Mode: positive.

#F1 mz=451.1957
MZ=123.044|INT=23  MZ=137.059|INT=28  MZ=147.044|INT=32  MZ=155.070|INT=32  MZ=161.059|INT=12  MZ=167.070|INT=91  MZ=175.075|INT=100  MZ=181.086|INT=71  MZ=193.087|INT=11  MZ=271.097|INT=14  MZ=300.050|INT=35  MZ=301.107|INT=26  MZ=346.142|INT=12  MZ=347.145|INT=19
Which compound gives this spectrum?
Ion C23H31O9+, likely [M+H]+ of C23H30O9; structure open. Eluted at 8.7 min.
Peak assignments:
m/z 123.044 C7H7O2+
m/z 137.059 C8H9O2+
m/z 147.044 C9H7O2+
m/z 155.070 C8H11O3+
m/z 161.059 C10H9O2+
m/z 167.070 C9H11O3+
m/z 175.075 C11H11O2+
m/z 181.086 C10H13O3+
m/z 193.087 C11H13O3+
m/z 271.097 C16H15O4+ (C7H16O5 lost)
m/z 301.107 C17H17O5+ (C6H14O4 lost)
m/z 346.142 C19H22O6+•

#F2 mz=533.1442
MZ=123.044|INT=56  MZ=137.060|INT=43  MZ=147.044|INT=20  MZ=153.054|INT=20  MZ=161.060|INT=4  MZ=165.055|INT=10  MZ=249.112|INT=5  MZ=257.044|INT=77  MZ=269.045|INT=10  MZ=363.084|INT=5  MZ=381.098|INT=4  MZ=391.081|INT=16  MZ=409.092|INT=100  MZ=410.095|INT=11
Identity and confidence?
Best ion formula, uncertain: C29H25O10+. Eluted at 8.7 min.
Peak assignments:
m/z 123.044 C7H7O2+
m/z 137.060 C8H9O2+
m/z 147.044 C9H7O2+
m/z 153.054 C8H9O3+
m/z 165.055 C9H9O3+
m/z 249.112 C14H17O4+
m/z 257.044 C14H9O5+
m/z 269.045 C15H9O5+
m/z 363.084 C21H15O6+ (C8H10O4 lost)
m/z 381.098 C21H17O7+ (C8H8O3 lost)
m/z 391.081 C22H15O7+ (C7H10O3 lost)
m/z 409.092 C22H17O8+ (C7H8O2 lost)

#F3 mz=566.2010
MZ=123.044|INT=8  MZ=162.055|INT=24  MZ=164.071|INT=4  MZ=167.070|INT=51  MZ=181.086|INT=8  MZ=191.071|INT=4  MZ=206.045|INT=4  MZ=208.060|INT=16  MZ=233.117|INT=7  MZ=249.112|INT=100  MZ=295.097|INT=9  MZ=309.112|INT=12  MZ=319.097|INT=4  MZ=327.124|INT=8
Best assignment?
Tentative formulas, best first: C30H32NO10+, score 0.60. Assuming C30H32NO10+: fragments: 319.097 C20H15O4+, 309.112 C19H17O4+, 295.097 C18H15O4+, 249.112 C14H17O4+, 233.117 C14H17O3+, 208.060 C10H10NO4+, 206.045 C10H8NO4+, 191.071 C11H11O3+, 181.086 C10H13O3+, 167.070 C9H11O3+, 164.071 C9H10NO2+, 162.055 C9H8NO2+, 123.044 C7H7O2+. Eluted at 8.7 min.

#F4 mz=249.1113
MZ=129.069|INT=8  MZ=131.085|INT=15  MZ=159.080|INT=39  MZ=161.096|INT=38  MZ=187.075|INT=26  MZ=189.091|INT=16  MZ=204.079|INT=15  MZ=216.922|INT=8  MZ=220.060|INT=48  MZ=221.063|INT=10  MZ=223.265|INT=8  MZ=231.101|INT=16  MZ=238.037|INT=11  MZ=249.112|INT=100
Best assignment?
Composition C14H17O4+; not identified further. Eluted at 8.8 min.
Peak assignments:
m/z 129.069 C10H9+ (C4H8O4 lost)
m/z 131.085 C10H11+ (C4H6O4 lost)
m/z 159.080 C11H11O+ (C3H6O3 lost)
m/z 161.096 C11H13O+ (C3H4O3 lost)
m/z 187.075 C12H11O2+ (C2H6O2 lost)
m/z 189.091 C12H13O2+ (C2H4O2 lost)
m/z 231.101 C14H15O3+ (H2O lost)
m/z 249.112 precursor

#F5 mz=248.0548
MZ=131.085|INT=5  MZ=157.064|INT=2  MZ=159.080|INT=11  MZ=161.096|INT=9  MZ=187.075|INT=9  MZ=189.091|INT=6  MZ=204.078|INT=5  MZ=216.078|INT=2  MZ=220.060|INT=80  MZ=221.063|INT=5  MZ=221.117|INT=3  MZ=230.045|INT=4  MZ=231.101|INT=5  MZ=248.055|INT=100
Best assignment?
Tentative formulas, best first: C12H10NO5+, score 0.81. The first would be C12H9NO5 as [M+H]+. Assuming C12H10NO5+: fragments: 230.045 C12H8NO4+, 220.060 C11H10NO4+. Neutral losses: CO to 220.060. Eluted at 8.8 min.

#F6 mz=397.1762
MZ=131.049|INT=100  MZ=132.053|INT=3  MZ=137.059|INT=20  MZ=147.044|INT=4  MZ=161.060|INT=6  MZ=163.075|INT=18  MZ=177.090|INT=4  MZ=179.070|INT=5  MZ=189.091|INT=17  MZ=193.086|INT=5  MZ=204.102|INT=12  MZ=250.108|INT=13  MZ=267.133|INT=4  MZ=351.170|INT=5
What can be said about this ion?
Ion C22H25N2O5+, likely [M+H]+ of C22H24N2O5; structure open. Eluted at 8.8 min.
Peak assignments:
m/z 131.049 C9H7O+
m/z 137.059 C8H9O2+
m/z 147.044 C9H7O2+
m/z 161.060 C10H9O2+
m/z 163.075 C10H11O2+
m/z 179.070 C10H11O3+
m/z 189.091 C12H13O2+
m/z 193.086 C11H13O3+
m/z 204.102 C12H14NO2+ (C10H11NO3 lost)
m/z 250.108 C13H16NO4+ (C9H9NO lost)
m/z 351.170 C21H23N2O3+ (CH2O2 lost)

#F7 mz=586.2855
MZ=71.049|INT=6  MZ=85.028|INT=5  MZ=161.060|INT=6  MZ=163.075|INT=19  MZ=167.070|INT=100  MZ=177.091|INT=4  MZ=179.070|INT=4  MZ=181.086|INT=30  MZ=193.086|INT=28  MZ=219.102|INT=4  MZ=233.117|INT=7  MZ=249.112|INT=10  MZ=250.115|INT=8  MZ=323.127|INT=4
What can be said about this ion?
Tentatively COc1cc(CC(CO)C(COC2OC(C)C(O)C(O)C2O)Cc2cc(OC)c(O)c(OC)c2)cc(OC)c1O or a related isomer (C28H40O12, [M+NH4]+). Likely class: Lignan glycosides. Eluted at 8.8 min.
Peak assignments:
m/z 71.049 C4H7O+
m/z 85.028 C4H5O2+
m/z 161.060 C10H9O2+
m/z 163.075 C10H11O2+
m/z 167.070 C9H11O3+
m/z 177.091 C11H13O2+
m/z 179.070 C10H11O3+
m/z 181.086 C10H13O3+
m/z 193.086 C11H13O3+
m/z 233.117 C14H17O3+
m/z 249.112 C14H17O4+
Structure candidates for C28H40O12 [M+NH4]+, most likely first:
COc1cc(CC(CO)C(COC2OC(C)C(O)C(O)C2O)Cc2cc(OC)c(O)c(OC)c2)cc(OC)c1O 0.35
not listed 0.65

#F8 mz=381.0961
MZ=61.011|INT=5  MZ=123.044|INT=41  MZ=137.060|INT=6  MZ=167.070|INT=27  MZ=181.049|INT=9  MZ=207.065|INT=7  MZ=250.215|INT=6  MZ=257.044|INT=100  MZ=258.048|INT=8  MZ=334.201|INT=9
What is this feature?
Best ion formula, uncertain: C19H18NaO7+. This ion alone may not settle the call. Eluted at 8.9 min.
Peak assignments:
m/z 123.044 C7H7O2+
m/z 137.060 C8H9O2+
m/z 167.070 C9H11O3+
m/z 181.049 C9H9O4+
m/z 207.065 C11H11O4+ (C8H7NaO3 lost)
m/z 257.044 C14H9O5+ (C5H9NaO2 lost)

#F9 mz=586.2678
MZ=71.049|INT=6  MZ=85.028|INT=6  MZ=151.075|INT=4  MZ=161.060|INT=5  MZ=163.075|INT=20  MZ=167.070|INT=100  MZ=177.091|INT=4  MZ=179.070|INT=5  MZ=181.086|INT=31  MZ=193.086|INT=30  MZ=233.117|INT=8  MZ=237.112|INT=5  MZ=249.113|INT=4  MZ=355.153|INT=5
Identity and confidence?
Fragments with one fitting formula: 85.028 C4H5O2+, 71.049 C4H7O+. Eluted at 8.9 min.

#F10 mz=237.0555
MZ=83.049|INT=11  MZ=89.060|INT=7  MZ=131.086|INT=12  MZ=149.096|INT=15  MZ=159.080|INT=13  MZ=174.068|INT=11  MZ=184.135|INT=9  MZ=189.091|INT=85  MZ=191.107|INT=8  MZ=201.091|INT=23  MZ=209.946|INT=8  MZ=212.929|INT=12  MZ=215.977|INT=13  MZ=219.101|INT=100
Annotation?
Fragments with one fitting formula: 89.060 C4H9O2+, 83.049 C5H7O+. Eluted at 8.9 min.

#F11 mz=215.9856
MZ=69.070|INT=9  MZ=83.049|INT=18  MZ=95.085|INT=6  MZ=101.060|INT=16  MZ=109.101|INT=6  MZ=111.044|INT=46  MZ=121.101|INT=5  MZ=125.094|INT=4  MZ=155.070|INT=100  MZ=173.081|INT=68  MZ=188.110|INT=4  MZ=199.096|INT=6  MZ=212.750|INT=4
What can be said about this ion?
No annotation. Eluted at 8.9 min.

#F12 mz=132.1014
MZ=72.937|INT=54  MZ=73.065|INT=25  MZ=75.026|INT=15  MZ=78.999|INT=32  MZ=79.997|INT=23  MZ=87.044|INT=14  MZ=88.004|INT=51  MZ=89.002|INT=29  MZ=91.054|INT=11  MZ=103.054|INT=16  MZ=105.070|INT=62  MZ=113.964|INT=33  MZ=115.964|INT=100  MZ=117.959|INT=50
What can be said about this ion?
Best ion formula, uncertain: C6H14NO2+. This spectrum alone may not be enough to confirm it. Much of the strong signal is not assigned to this ion. Eluted at 8.9 min.

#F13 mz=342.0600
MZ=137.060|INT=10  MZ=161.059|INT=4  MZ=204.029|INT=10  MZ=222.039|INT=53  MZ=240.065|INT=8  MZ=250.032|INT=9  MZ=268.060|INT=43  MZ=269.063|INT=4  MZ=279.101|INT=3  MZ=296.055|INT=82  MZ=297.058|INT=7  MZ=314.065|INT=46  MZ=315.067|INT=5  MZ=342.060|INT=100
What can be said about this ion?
Tentatively O=C(O)c1cc2cc(O)c(O)cc2c(C(=O)c2ccc(O)c(O)c2)n1 (C17H11NO7, [M+H]+). Likely class: Isoquinolines and derivatives. Eluted at 8.9 min.
Peak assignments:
m/z 204.029 C10H6NO4+ (C7H6O3 lost)
m/z 222.039 C10H8NO5+ (C7H4O2 lost)
m/z 240.065 C14H10NO3+ (C3H2O4 lost)
m/z 268.060 C15H10NO4+ (C2H2O3 lost)
m/z 296.055 C16H10NO5+ (CH2O2 lost)
m/z 314.065 C16H12NO6+ (CO lost)
m/z 342.060 precursor
Structure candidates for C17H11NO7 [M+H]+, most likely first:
O=C(O)c1cc2cc(O)c(O)cc2c(C(=O)c2ccc(O)c(O)c2)n1 0.65
O=C=C1c2cc(O)c(O)cc2C(C(=O)c2ccc(O)c(O)c2)=NC1O 0.07
trididemnic acid B, O=C(O)c1cc(O)c2c(C(=O)c3ccc(O)c(O)c3)ccc(O)c2n1 0.07
not listed 0.21

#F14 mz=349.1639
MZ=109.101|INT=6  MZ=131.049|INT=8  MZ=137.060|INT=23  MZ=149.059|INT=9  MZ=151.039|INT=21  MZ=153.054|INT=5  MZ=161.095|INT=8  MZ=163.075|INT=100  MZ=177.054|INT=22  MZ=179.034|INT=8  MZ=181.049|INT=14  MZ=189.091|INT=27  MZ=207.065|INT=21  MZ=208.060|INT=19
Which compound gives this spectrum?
Ion C19H25O6+, likely [M+H]+ of C19H24O6; structure open. Eluted at 8.9 min.
Peak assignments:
m/z 109.101 C8H13+
m/z 131.049 C9H7O+
m/z 137.060 C8H9O2+
m/z 149.059 C9H9O2+
m/z 151.039 C8H7O3+ (C11H18O3 lost)
m/z 153.054 C8H9O3+ (C11H16O3 lost)
m/z 161.095 C11H13O+ (C8H12O5 lost)
m/z 163.075 C10H11O2+ (C9H14O4 lost)
m/z 177.054 C10H9O3+ (C9H16O3 lost)
m/z 179.034 C9H7O4+ (C10H18O2 lost)
m/z 181.049 C9H9O4+ (C10H16O2 lost)
m/z 189.091 C12H13O2+ (C7H12O4 lost)
m/z 207.065 C11H11O4+ (C8H14O2 lost)

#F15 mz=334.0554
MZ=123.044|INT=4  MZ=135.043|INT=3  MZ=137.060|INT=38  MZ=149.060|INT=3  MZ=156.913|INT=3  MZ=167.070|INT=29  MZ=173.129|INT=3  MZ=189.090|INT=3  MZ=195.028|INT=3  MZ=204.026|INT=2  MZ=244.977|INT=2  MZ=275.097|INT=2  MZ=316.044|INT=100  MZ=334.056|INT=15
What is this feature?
Tentative formulas, best first: C15H12NO8+, score 0.85. The first would be C15H11NO8 as [M+H]+. Neutral losses: H2O to 316.044. Eluted at 8.9 min.

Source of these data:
Listed for the study as a whole: Aspergillaceae sp., Meruliaceae sp.
MS platform: Q Exactive Plus
Material: unwetted wood shavings
Extract: 50/50 methanol/water
Title: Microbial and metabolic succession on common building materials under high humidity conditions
Keywords: metabolomics, built environment, wood
MassIVE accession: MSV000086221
